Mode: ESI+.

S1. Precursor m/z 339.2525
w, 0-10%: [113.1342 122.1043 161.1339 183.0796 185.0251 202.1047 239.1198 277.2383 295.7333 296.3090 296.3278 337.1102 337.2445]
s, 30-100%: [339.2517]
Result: Tentative composition C18H36NaO4+. This scan alone may not settle the call. tR 421 s.

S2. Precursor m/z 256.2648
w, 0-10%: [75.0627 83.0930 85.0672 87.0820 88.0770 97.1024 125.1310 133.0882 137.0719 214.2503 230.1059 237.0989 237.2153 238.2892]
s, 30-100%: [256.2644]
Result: The ion is C16H34NO+. This scan alone may not settle the call. tR 423 s.

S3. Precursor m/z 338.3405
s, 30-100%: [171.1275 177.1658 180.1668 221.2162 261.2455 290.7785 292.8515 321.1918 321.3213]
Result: The ion is C22H44NO+. This scan alone may not settle the call. Some main peaks are unassigned, so the spectrum may be mixed. tR 424 s.

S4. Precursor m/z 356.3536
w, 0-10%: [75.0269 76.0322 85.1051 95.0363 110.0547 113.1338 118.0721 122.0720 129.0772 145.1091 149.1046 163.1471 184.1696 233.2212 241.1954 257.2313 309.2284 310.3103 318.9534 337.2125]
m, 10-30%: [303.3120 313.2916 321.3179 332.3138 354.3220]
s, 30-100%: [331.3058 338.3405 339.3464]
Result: Tentative composition C22H46NO2+. tR 427 s.

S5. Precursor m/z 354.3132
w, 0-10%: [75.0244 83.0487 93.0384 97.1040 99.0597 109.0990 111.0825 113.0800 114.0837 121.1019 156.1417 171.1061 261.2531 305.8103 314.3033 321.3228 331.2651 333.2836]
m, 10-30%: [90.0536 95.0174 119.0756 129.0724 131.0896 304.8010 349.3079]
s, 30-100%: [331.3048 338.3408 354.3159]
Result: Small ions: 121.1019 C9H13+. tR 428 s.

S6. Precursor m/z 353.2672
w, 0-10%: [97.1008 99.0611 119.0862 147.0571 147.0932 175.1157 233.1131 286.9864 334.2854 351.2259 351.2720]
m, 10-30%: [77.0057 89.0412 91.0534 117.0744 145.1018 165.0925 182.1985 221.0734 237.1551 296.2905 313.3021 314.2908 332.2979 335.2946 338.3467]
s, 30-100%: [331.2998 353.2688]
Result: Tentative composition C19H38NaO4+. This ion alone may not settle the call. Some main peaks are unassigned, so the spectrum may be mixed. tR 430 s.

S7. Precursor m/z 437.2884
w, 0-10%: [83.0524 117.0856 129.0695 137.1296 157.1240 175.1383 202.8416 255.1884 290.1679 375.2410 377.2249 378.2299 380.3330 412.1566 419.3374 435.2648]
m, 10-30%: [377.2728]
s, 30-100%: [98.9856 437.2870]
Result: Tentative composition C23H42NaO6+. This scan alone may not settle the call. tR 436 s.

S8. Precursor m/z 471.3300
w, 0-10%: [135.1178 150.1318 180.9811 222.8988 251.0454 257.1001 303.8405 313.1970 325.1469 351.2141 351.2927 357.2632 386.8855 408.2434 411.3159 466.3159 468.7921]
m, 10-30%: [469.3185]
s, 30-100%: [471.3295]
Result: Tentative composition C24H48NaO7+. This ion alone may not settle the call. tR 437 s.

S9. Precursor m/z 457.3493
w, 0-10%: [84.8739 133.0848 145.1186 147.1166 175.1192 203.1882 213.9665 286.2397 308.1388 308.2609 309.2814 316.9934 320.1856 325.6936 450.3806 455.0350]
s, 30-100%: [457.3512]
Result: Tentative composition C26H49O6+. This scan alone may not settle the call. tR 438 s.

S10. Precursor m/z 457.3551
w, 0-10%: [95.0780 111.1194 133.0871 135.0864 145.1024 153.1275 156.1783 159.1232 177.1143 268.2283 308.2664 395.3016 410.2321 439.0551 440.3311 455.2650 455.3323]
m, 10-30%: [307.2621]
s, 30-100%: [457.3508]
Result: Tentative composition C26H49O6+. This scan alone may not settle the call. tR 439 s.

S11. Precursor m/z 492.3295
w, 0-10%: [81.0712 95.0873 115.0702 118.0863 123.1150 147.1129 166.0895 169.1081 178.1197 187.1573 188.1034 200.1098 232.1298 254.1472 283.1852 284.2628 293.1635 354.1634 357.2580 377.2196 431.1563 435.2982 436.2195 481.2525 489.3000]
m, 10-30%: [133.0843 171.1387 [C10H19O2+]]
s, 30-100%: [283.2638 [C18H35O2+]]
Result: Tentative composition C28H46NO6+. This scan alone may not settle the call. tR 440 s.

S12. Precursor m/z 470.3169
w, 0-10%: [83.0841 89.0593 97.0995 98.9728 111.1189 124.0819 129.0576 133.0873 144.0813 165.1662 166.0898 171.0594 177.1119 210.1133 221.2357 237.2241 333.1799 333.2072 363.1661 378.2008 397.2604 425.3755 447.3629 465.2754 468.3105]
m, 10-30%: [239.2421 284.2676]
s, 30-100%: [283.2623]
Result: Small ions: 144.0813 C10H10N+, 89.0593 C4H9O2+. tR 442 s.

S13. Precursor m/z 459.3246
w, 0-10%: [81.0728 83.0854 97.1030 161.1392 168.1099 221.1390 239.2372 [C16H31O+] 265.1671 284.3385 285.2685 329.1839 340.2191 415.2469 452.1486 457.2757]
m, 10-30%: [89.0597 133.0869 177.1126 284.2672 457.3486]
s, 30-100%: [283.2635 [C18H35O2+]]
Result: Tentative composition C27H43N2O4+. This scan alone may not settle the call. tR 443 s.

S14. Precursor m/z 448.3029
w, 0-10%: [99.0962 109.1048 113.1324 [C8H17+] 131.0703 [C6H11O3+] 177.1173 179.1814 221.1397 249.1652 261.2648 270.2680 285.2733 307.7122 327.2081 430.3422 431.0514 431.3048]
m, 10-30%: [84.0883 89.0632 95.0857 [C7H11+] 98.9879 123.1174 [C9H15+] 171.1409 183.1741 [C12H23O+] 239.2350 [C16H31O+] 255.2344]
s, 30-100%: [133.0854 283.2638 [C18H35O2+] 284.2691]
Result: Tentative composition C26H42NO5+. This scan alone may not settle the call. tR 444 s.

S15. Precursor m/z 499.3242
w, 0-10%: [81.0680 85.1010 [C6H13+] 95.0837 97.1056 117.0770 124.9123 133.0888 154.9997 171.1342 177.1147 188.1095 232.1223 243.1692 [C12H23N2O3+] 255.9241 257.2529 261.2577 [C19H33+] 284.2713 359.2339 415.7809 492.3367 492.8374 496.1560 496.3198 497.2186 497.3174 497.3537]
s, 30-100%: [283.2632 [C18H35O2+] 499.3232]
Result: Tentative composition C28H43N4O4+. This spectrum alone may not be enough to confirm it. tR 444 s.
Ranked candidates for C28H42N4O4 [M+H]+: O=C(CCc1ccccc1O)NCCCNCCCCNCCCNC(=O)CCc1ccccc1O 8%; NCCCNCCCCN(CCCNC(=O)CCc1ccc(O)cc1)C(=O)CCc1ccc(O)cc1 (in silico) 3%; other 89%

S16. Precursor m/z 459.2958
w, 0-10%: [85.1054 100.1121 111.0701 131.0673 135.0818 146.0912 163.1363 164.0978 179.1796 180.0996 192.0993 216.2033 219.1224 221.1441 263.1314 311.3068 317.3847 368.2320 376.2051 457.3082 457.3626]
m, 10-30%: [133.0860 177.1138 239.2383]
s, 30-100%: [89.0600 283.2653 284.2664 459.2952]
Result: Tentative composition C24H43O8+. This scan alone may not settle the call. tR 445 s.

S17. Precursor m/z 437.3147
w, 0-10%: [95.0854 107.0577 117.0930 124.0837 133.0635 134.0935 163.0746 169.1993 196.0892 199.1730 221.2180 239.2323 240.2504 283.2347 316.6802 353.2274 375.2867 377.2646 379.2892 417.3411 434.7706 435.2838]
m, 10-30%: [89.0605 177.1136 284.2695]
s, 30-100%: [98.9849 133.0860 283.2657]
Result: Small ions: 95.0854 C7H11+, 89.0605 C4H9O2+. tR 445 s.

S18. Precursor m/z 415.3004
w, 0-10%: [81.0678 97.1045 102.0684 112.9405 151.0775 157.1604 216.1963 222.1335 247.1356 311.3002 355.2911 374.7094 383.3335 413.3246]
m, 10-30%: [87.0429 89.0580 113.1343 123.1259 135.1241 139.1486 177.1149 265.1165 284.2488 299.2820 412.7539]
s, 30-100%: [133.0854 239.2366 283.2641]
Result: Small ions: 139.1486 C10H19+, 87.0429 C4H7O2+. tR 446 s.

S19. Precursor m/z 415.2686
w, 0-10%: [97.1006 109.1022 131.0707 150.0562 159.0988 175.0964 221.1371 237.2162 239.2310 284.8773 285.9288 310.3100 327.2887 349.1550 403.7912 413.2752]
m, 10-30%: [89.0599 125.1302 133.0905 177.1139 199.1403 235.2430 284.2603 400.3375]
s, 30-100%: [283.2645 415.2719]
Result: Tentative composition C22H39O7+. tR 447 s.

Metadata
Organism: Homo sapiens
Mass spectrometer: maXis
Study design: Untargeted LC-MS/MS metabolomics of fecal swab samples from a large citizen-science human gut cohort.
This injection: clinical group: unhealthy (not otherwise specified); extract: 90% ethanol, resuspended in 50% methanol; material: feces
Data set: AmericanGut3K dataset
Tags: Fecal
Accession: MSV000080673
